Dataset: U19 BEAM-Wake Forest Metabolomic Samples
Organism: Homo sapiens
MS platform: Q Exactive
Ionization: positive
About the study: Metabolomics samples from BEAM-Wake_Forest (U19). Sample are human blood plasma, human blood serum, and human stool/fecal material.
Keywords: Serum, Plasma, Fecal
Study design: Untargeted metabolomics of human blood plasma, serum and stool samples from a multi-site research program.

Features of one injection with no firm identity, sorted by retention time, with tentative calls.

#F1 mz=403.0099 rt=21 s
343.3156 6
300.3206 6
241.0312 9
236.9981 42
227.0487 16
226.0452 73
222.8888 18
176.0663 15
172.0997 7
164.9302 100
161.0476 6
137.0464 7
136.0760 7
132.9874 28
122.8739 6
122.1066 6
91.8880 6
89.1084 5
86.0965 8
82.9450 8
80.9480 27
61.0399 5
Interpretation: Small ions: 137.0464 C5H5N4O+, 136.0760 C8H10NO+, 86.0965 C5H12N+.

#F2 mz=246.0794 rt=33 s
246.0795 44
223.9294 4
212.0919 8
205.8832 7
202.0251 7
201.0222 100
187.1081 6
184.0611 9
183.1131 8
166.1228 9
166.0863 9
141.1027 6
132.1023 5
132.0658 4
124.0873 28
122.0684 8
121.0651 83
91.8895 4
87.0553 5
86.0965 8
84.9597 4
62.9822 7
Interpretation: Ranked ion formulas (unconfirmed): C10H16NO4S+ (56% of fragment height); C13H13ClN3+ (40% of fragment height). Top candidate: [M+H]+ of C10H15NO4S. If C10H16NO4S+: fragment formulas: 212.0919 C10H14NO4+, 201.0222 C8H9O4S+, 184.0611 C8H10NO4+, 166.1228 C10H16NO+, 166.0863 C9H12NO2+, 132.1023 C6H14NO2+, 132.0658 C5H10NO3+, 121.0651 C8H9O+, 86.0965 C5H12N+. Losses from the precursor: C2H7N to 201.0222.

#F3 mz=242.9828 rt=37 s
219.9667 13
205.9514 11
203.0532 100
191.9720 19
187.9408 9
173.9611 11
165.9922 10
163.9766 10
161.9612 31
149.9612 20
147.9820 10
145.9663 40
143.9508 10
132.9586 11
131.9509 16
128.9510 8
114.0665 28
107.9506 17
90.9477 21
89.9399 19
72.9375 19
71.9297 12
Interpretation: Reads as inorganic or metal-containing ion.

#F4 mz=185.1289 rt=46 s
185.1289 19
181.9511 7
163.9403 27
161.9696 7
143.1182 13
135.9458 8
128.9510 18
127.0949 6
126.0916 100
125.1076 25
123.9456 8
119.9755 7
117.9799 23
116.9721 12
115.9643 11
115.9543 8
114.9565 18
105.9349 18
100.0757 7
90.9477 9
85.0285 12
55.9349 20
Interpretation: Ion C9H17N2O2+, likely [M+H]+ of C9H16N2O2; structure open.
Peak formulas, by exact mass: 85.0285: C4H5O2+; 100.0757: C5H10NO+ (C4H7NO lost); 125.1076: C7H13N2+ (C2H4O2 lost); 126.0916: C7H12NO+ (C2H5NO lost); 143.1182: C7H15N2O+ (C2H2O lost); 185.1289: C9H17N2O2+ (precursor)
Structure candidates for C9H16N2O2 [M+H]+, most likely first: N-[3-(2-oxopyrrolidin-1-yl)propyl]acetamide, CC(=O)NCCCN1CCCC1=O, p=51%; not listed, p=49%

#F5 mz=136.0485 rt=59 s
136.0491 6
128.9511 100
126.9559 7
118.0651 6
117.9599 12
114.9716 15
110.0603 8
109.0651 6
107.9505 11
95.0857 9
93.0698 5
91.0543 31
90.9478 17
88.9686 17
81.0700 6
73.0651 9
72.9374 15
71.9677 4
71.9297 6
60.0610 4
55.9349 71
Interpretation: Small ions: 81.0700 C6H9+, 73.0651 C4H9O+.

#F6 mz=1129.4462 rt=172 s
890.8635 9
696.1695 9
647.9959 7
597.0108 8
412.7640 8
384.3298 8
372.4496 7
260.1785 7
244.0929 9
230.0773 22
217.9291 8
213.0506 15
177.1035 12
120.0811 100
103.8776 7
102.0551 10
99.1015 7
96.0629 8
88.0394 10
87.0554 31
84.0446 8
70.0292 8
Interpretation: Small ions: 120.0811 C8H10N+, 102.0551 C4H8NO2+, 88.0394 C3H6NO2+, 87.0554 C3H7N2O+, 84.0446 C4H6NO+, 70.0292 C3H4NO+.

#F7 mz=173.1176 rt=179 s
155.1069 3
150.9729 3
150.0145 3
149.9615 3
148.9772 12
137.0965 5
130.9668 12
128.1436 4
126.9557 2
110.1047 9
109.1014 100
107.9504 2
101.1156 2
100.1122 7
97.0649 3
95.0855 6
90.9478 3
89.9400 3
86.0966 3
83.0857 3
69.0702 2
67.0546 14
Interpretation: Ion C9H17O3+, likely [M+H]+ of C9H16O3; structure open.
Peak formulas, by exact mass: 67.0546: C5H7+; 95.0855: C7H11+ (C2H6O3 lost); 109.1014: C8H13+ (CH2O2 + H2O lost); 137.0965: C9H13O+ (2 H2O lost)

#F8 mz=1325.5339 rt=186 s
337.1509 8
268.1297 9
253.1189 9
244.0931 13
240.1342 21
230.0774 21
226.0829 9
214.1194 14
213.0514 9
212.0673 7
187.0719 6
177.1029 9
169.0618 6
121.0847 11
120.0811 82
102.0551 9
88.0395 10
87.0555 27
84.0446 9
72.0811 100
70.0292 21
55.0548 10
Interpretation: Small ions: 120.0811 C8H10N+, 102.0551 C4H8NO2+, 88.0395 C3H6NO2+, 87.0555 C3H7N2O+, 84.0446 C4H6NO+, 72.0811 C4H10N+, 70.0292 C3H4NO+, 55.0548 C4H7+.

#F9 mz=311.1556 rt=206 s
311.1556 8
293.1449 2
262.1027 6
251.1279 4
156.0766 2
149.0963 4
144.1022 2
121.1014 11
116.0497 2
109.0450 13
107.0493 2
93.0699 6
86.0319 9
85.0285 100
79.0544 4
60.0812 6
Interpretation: Ion formula C19H20FN2O+; adduct and structure open. Some main peaks are unassigned, so the spectrum may be mixed.

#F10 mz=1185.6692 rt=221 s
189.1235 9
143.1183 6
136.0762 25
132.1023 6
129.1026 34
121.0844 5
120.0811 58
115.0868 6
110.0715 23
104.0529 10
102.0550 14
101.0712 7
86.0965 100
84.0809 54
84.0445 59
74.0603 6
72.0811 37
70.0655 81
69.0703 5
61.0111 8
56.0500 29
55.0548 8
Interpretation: Small ions: 143.1183 C7H15N2O+, 136.0762 C8H10NO+, 132.1023 C6H14NO2+, 129.1026 C6H13N2O+, 120.0811 C8H10N+, 115.0868 C5H11N2O+, 110.0715 C5H8N3+, 102.0550 C4H8NO2+, 101.0712 C4H9N2O+, 86.0965 C5H12N+, 84.0809 C5H10N+, 84.0445 C4H6NO+, 74.0603 C3H8NO+, 72.0811 C4H10N+, 70.0655 C4H8N+, 56.0500 C3H6N+, 55.0548 C4H7+.

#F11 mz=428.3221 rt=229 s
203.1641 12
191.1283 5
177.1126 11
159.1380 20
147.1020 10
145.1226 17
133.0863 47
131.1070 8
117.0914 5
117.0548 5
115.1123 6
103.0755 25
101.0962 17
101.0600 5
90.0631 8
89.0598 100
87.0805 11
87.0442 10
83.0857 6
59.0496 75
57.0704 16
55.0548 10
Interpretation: Best ion formula, uncertain: C20H46NO8+. The call may need more than this one scan.
Peak formulas, by exact mass: 55.0548: C4H7+; 57.0704: C4H9+; 59.0496: C3H7O+; 83.0857: C6H11+; 87.0442: C4H7O2+; 87.0805: C5H11O+; 89.0598: C4H9O2+; 101.0600: C5H9O2+; 101.0962: C6H13O+; 103.0755: C5H11O2+; 115.1123: C7H15O+; 117.0548: C5H9O3+; 117.0914: C6H13O2+; 131.1070: C7H15O2+; 133.0863: C6H13O3+; 145.1226: C8H17O2+; 147.1020: C7H15O3+; 159.1380: C9H19O2+; 177.1126: C8H17O4+; 191.1283: C9H19O4+; 203.1641: C11H23O3+

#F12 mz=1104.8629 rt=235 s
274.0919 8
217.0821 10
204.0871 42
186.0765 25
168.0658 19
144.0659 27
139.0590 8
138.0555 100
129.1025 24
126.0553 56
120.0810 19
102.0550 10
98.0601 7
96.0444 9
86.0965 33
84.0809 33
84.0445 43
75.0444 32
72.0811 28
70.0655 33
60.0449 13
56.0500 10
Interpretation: Small ions: 168.0658 C8H10NO3+, 144.0659 C6H10NO3+, 138.0555 C7H8NO2+, 129.1025 C6H13N2O+, 126.0553 C6H8NO2+, 120.0810 C8H10N+, 102.0550 C4H8NO2+, 98.0601 C5H8NO+, 96.0444 C5H6NO+, 86.0965 C5H12N+, 84.0809 C5H10N+, 84.0445 C4H6NO+, 75.0444 C3H7O2+, 72.0811 C4H10N+, 70.0655 C4H8N+, 60.0449 C2H6NO+, 56.0500 C3H6N+.

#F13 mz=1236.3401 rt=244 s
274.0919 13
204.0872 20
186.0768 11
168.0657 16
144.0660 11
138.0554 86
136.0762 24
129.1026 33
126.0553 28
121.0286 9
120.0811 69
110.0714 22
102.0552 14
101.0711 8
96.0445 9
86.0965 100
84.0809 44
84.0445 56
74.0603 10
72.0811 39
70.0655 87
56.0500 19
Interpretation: Small ions: 168.0657 C8H10NO3+, 144.0660 C6H10NO3+, 138.0554 C7H8NO2+, 136.0762 C8H10NO+, 129.1026 C6H13N2O+, 126.0553 C6H8NO2+, 120.0811 C8H10N+, 110.0714 C5H8N3+, 102.0552 C4H8NO2+, 101.0711 C4H9N2O+, 96.0445 C5H6NO+, 86.0965 C5H12N+, 84.0809 C5H10N+, 84.0445 C4H6NO+, 74.0603 C3H8NO+, 72.0811 C4H10N+, 70.0655 C4H8N+, 56.0500 C3H6N+.

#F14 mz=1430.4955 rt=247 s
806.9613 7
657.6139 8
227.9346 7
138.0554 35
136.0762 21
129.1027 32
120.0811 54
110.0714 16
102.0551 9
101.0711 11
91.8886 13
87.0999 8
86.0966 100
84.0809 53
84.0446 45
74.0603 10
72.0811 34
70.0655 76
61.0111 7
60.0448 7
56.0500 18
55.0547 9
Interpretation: Small ions: 138.0554 C7H8NO2+, 136.0762 C8H10NO+, 129.1027 C6H13N2O+, 120.0811 C8H10N+, 110.0714 C5H8N3+, 102.0551 C4H8NO2+, 101.0711 C4H9N2O+, 86.0966 C5H12N+, 84.0809 C5H10N+, 84.0446 C4H6NO+, 74.0603 C3H8NO+, 72.0811 C4H10N+, 70.0655 C4H8N+, 60.0448 C2H6NO+, 56.0500 C3H6N+, 55.0547 C4H7+.

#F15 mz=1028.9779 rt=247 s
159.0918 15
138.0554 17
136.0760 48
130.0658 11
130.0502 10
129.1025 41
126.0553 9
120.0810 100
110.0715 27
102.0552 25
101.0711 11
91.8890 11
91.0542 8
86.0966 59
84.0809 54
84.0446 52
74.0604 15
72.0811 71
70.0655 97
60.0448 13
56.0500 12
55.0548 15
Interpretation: Small ions: 159.0918 C10H11N2+, 138.0554 C7H8NO2+, 136.0760 C8H10NO+, 130.0658 C9H8N+, 130.0502 C5H8NO3+, 129.1025 C6H13N2O+, 126.0553 C6H8NO2+, 120.0810 C8H10N+, 110.0715 C5H8N3+, 102.0552 C4H8NO2+, 101.0711 C4H9N2O+, 91.0542 C7H7+, 86.0966 C5H12N+, 84.0809 C5H10N+, 84.0446 C4H6NO+, 74.0604 C3H8NO+, 72.0811 C4H10N+, 70.0655 C4H8N+, 60.0448 C2H6NO+, 56.0500 C3H6N+, 55.0548 C4H7+.

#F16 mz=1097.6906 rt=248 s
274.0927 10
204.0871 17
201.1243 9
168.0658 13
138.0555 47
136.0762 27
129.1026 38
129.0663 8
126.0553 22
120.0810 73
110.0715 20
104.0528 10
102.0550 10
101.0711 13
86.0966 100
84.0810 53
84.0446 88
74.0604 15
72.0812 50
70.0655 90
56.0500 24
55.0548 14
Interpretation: Small ions: 168.0658 C8H10NO3+, 138.0555 C7H8NO2+, 136.0762 C8H10NO+, 129.1026 C6H13N2O+, 129.0663 C5H9N2O2+, 126.0553 C6H8NO2+, 120.0810 C8H10N+, 110.0715 C5H8N3+, 102.0550 C4H8NO2+, 101.0711 C4H9N2O+, 86.0966 C5H12N+, 84.0810 C5H10N+, 84.0446 C4H6NO+, 74.0604 C3H8NO+, 72.0812 C4H10N+, 70.0655 C4H8N+, 56.0500 C3H6N+, 55.0548 C4H7+.

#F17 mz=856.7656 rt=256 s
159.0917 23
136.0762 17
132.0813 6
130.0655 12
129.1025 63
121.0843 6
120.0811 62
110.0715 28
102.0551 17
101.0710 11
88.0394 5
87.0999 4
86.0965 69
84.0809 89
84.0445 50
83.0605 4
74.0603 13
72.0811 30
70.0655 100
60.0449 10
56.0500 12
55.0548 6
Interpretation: Small ions: 159.0917 C10H11N2+, 136.0762 C8H10NO+, 132.0813 C9H10N+, 130.0655 C9H8N+, 129.1025 C6H13N2O+, 120.0811 C8H10N+, 110.0715 C5H8N3+, 102.0551 C4H8NO2+, 101.0710 C4H9N2O+, 86.0965 C5H12N+, 84.0809 C5H10N+, 84.0445 C4H6NO+, 74.0603 C3H8NO+, 72.0811 C4H10N+, 70.0655 C4H8N+, 60.0449 C2H6NO+, 56.0500 C3H6N+, 55.0548 C4H7+.

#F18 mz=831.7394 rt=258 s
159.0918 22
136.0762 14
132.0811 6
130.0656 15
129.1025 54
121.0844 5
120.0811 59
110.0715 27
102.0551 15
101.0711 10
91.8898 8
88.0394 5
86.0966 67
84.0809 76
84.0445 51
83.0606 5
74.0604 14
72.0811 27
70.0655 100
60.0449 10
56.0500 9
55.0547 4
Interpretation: Small ions: 159.0918 C10H11N2+, 136.0762 C8H10NO+, 132.0811 C9H10N+, 130.0656 C9H8N+, 129.1025 C6H13N2O+, 120.0811 C8H10N+, 110.0715 C5H8N3+, 102.0551 C4H8NO2+, 101.0711 C4H9N2O+, 86.0966 C5H12N+, 84.0809 C5H10N+, 84.0445 C4H6NO+, 83.0606 C4H7N2+, 74.0604 C3H8NO+, 72.0811 C4H10N+, 70.0655 C4H8N+, 60.0449 C2H6NO+, 56.0500 C3H6N+.

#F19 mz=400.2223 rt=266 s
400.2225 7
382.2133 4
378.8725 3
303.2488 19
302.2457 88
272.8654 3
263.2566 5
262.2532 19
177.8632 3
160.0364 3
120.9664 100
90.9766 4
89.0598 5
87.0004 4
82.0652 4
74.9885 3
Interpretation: Ion formula C18H36NNaO5P+; adduct and structure open. This ion alone may not settle the call. Some main peaks are unassigned, so the spectrum may be mixed.

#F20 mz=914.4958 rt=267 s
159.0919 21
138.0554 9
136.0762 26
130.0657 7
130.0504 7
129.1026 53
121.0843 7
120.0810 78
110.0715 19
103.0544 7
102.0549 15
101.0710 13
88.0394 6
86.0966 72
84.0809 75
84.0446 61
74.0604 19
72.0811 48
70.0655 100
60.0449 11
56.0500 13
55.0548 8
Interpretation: Small ions: 159.0919 C10H11N2+, 138.0554 C7H8NO2+, 136.0762 C8H10NO+, 130.0657 C9H8N+, 130.0504 C5H8NO3+, 129.1026 C6H13N2O+, 120.0810 C8H10N+, 110.0715 C5H8N3+, 103.0544 C8H7+, 102.0549 C4H8NO2+, 101.0710 C4H9N2O+, 88.0394 C3H6NO2+, 86.0966 C5H12N+, 84.0809 C5H10N+, 84.0446 C4H6NO+, 74.0604 C3H8NO+, 72.0811 C4H10N+, 70.0655 C4H8N+, 60.0449 C2H6NO+, 56.0500 C3H6N+, 55.0548 C4H7+.

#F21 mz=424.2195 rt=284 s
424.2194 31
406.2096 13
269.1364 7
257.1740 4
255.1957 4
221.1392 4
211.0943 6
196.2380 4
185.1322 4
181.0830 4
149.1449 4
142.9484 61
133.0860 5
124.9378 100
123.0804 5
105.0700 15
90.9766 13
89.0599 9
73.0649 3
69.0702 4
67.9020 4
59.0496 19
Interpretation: Losses from the precursor: H2O to 406.2096. Small ions: 123.0804 C8H11O+, 105.0700 C8H9+, 89.0599 C4H9O2+, 59.0496 C3H7O+.

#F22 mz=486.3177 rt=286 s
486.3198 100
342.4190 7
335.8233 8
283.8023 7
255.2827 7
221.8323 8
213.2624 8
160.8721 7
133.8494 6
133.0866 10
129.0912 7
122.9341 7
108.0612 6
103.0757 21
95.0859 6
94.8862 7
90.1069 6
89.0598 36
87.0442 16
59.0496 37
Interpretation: Small ions: 133.0866 C6H13O3+, 129.0912 C7H13O2+, 103.0757 C5H11O2+, 95.0859 C7H11+, 89.0598 C4H9O2+, 87.0442 C4H7O2+, 59.0496 C3H7O+.
